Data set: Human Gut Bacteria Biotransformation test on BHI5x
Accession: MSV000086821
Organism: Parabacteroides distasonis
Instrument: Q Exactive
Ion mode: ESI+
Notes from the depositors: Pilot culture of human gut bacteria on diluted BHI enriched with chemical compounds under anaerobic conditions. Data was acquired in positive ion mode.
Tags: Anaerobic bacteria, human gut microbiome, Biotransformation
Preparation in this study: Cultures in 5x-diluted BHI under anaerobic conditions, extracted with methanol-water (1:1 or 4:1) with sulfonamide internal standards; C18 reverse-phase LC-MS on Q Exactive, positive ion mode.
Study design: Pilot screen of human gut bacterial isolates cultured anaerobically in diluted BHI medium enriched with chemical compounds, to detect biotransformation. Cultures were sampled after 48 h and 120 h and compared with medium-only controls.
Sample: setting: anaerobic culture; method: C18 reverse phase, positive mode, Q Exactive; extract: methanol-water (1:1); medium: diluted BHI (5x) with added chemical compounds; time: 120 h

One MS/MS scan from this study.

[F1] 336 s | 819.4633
508.2784  89; 409.2094  108; 381.2146  74; 312.1923  23; 310.1401  55; 296.1972  32; 292.1293  51; 213.1237  999 <C10H17N2O3+>; 197.1289  81 <C10H17N2O2+>; 169.1337  229 <C9H17N2O+>; 116.0708  122 <C5H10NO2+>; 72.0812  42 <C4H10N+>; 70.0656  421 <C4H8N+>
-> Ion formula probably C37H64N8NaO11+. Another ion of the same compound would help confirm this. Confidence 0.73.
